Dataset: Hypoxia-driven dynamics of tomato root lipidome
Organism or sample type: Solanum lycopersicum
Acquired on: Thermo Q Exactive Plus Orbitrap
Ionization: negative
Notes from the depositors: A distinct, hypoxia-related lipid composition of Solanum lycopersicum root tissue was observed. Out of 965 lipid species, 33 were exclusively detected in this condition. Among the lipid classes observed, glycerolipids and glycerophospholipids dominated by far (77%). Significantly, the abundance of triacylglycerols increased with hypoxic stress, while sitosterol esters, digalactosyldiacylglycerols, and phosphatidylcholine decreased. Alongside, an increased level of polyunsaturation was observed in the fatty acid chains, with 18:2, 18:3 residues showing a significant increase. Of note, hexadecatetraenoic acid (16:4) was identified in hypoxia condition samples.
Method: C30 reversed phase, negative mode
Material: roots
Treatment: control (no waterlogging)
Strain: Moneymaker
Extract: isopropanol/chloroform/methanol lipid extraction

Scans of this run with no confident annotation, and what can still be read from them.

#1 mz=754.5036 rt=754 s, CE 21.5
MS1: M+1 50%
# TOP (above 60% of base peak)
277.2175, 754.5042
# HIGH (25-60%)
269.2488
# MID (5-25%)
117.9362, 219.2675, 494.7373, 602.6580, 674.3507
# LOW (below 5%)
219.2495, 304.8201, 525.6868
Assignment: Likely formula C41H74NO9P ([M-H]-, ion C41H73NO9P-).
Fragment ions: 269.2488: C17H33O2-; 277.2175: C18H29O2-; 754.5042: precursor

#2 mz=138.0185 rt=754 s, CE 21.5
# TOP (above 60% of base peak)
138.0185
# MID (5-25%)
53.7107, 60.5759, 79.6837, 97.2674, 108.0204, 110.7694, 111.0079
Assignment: Reads as inorganic or metal-containing ion. A better scan would help confirm this.

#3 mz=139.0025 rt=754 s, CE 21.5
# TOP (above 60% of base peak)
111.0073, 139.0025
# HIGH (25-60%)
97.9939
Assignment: Reads as inorganic or metal-containing ion. A better scan would help confirm this.

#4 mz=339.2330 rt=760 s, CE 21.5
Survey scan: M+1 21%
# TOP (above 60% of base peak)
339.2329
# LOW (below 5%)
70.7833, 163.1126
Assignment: Tentatively 2,2`-Methylenebis(6-tert-butyl-p-cresol), Cc1cc(Cc2cc(C)cc(C(C)(C)C)c2O)c(O)c(C(C)(C)C)c1 (C23H32O2, [M-H]-). A better scan would help confirm this.
Fragment ions: 163.1126: C11H15O-; 339.2329: precursor
Candidates for C23H32O2 [M-H]-, with the chance of each: 2,2`-Methylenebis(6-tert-butyl-p-cresol), Cc1cc(Cc2cc(C)cc(C(C)(C)C)c2O)c(O)c(C(C)(C)C)c1, p=0.68; Cc1cc(Cc2cc(C)c(O)c(C(C)(C)C)c2)cc(C(C)(C)C)c1O, p=0.04; Cc1cc(O)c(C(C)(C)C)cc1Cc1cc(C(C)(C)C)c(O)cc1C, p=0.04; none of these, p=0.24

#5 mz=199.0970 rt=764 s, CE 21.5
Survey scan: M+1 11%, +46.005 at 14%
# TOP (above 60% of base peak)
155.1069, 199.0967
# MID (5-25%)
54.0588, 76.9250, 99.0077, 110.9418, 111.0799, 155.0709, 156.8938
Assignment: Tentative composition C10H15O4-. Possibly formed in the source.
Fragment ions: 155.0709: C8H11O3-; 155.1069: C9H15O2-; 199.0967: precursor

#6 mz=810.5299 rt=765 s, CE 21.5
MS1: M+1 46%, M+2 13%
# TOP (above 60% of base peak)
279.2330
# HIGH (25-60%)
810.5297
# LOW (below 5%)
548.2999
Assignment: Probably PS 38:4, C44H78NO10P, as [M-H]-.
Fragment ions: 279.2330: C18H31O2-; 548.2999: C26H47NO9P-; 810.5297: precursor

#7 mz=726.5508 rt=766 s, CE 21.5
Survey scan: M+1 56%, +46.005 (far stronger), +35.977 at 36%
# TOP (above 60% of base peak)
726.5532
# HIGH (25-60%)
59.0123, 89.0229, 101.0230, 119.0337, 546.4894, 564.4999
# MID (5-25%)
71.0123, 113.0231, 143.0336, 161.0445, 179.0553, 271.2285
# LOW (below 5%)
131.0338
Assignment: Tentative composition C41H76NO9-.

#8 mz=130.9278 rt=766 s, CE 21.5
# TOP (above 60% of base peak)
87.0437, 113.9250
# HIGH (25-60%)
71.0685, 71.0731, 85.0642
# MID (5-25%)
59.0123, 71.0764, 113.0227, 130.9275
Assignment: Reads as inorganic or metal-containing ion. A better scan would help confirm this. The spectrum may be mixed.

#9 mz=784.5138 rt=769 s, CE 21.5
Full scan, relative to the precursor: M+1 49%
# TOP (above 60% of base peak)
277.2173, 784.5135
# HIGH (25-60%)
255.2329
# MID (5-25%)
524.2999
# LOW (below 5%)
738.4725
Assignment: Probably PS 36:3, C42H76NO10P, as [M-H]-.
Fragment ions: 255.2329: C16H31O2-; 277.2173: C18H29O2-; 524.2999: C24H47NO9P-; 738.4725: C40H69NO9P-; 784.5135: precursor

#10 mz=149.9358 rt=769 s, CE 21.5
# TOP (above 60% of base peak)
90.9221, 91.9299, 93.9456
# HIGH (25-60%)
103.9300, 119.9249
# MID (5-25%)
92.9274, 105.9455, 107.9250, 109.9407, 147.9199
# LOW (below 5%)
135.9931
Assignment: Reads as inorganic or metal-containing ion.

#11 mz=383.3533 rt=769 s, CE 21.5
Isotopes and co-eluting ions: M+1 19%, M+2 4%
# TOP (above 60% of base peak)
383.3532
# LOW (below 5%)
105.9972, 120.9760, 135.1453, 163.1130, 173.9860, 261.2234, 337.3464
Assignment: Ion formula C24H47O3-; adduct and structure open.

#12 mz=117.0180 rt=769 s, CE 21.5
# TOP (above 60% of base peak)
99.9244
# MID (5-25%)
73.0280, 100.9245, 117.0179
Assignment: Reads as inorganic or metal-containing ion. The spectrum may be mixed.

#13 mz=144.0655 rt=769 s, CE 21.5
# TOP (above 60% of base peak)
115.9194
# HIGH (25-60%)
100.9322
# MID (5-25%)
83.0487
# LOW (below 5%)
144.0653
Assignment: Reads as inorganic or metal-containing ion.

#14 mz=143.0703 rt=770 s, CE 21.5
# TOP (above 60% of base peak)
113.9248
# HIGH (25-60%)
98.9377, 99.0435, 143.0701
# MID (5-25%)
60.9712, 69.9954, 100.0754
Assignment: Reads as inorganic or metal-containing ion. A better scan would help confirm this. The spectrum may be mixed.

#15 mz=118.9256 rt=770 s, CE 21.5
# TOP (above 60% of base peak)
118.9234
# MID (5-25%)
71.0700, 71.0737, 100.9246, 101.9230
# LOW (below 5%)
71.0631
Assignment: Reads as inorganic or metal-containing ion. The spectrum may be mixed.

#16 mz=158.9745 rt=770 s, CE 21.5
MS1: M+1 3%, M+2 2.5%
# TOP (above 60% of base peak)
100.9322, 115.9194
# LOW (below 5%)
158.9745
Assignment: Reads as inorganic or metal-containing ion.

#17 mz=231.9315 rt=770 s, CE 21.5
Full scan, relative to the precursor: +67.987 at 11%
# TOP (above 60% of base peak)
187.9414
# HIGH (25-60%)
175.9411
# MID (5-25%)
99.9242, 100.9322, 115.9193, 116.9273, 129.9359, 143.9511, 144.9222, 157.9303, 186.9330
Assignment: Reads as inorganic or metal-containing ion.

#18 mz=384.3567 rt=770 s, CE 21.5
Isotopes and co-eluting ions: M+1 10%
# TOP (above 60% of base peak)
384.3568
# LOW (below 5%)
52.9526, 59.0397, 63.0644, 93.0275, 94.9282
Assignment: Tentative composition C24H47O3-. The selected precursor is its M+1 isotope peak.

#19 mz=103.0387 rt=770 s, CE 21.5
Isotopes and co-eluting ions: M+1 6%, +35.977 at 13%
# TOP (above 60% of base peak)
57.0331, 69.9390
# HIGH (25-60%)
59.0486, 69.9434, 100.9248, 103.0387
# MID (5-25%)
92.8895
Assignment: Losses from the precursor: CO2 to 59.0486, CH2O2 to 57.0331.

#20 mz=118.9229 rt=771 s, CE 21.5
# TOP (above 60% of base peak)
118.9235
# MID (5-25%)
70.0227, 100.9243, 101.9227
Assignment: Reads as inorganic or metal-containing ion. A better scan would help confirm this. The spectrum may be mixed.

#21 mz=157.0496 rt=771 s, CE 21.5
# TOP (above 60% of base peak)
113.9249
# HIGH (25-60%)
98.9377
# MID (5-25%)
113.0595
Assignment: Reads as inorganic or metal-containing ion. The spectrum may be mixed.

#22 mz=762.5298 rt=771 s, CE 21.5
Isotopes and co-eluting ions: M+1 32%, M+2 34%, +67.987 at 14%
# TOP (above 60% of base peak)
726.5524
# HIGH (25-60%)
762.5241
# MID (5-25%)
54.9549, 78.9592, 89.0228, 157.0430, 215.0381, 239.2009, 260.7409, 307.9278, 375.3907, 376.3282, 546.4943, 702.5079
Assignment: Probably HexCer 35:2;O3, C41H77NO9, as [M+Cl]-.
Fragment ions: 78.9592: CClO2-; 157.0430: C8H10ClO-; 239.2009: C15H27O2-; 546.4943: C37H67Cl-•; 702.5079: C39H73ClNO7-; 726.5524: C41H76NO9-; 762.5241: precursor

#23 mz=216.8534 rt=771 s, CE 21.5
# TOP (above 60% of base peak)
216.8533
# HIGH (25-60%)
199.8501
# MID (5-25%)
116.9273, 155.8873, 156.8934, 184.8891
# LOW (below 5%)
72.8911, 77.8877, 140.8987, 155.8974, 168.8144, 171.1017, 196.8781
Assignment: Reads as inorganic or metal-containing ion. The spectrum may be mixed.

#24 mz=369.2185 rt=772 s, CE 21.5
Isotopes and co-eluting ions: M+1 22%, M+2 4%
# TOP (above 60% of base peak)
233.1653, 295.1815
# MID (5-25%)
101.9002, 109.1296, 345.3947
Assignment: Tentative composition C22H29N2O3-.
Fragment ions: 233.1653: C14H21N2O-; 295.1815: C19H23N2O-

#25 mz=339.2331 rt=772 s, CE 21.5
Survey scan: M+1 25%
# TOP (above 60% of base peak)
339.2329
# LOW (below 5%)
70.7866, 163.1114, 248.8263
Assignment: Likely 2,2`-Methylenebis(6-tert-butyl-p-cresol), Cc1cc(Cc2cc(C)cc(C(C)(C)C)c2O)c(O)c(C(C)(C)C)c1 (C23H32O2, [M-H]-).

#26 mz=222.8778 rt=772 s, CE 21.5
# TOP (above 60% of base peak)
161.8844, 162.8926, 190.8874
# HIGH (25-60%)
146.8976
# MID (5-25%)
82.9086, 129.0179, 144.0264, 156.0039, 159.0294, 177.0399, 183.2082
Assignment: Reads as inorganic or metal-containing ion.

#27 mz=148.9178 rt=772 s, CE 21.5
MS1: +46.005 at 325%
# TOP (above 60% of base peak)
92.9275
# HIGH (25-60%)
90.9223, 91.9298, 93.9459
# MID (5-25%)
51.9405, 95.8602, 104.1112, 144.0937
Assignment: Reads as inorganic or metal-containing ion.

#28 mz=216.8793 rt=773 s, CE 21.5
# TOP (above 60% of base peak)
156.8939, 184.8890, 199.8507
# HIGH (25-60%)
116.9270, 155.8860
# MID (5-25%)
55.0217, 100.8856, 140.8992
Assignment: Reads as inorganic or metal-containing ion. The spectrum may be mixed.

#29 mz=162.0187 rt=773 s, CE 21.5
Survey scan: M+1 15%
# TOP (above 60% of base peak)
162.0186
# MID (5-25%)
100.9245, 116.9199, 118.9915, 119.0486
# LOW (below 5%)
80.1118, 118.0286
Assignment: Reads as inorganic or metal-containing ion. A better scan would help confirm this.
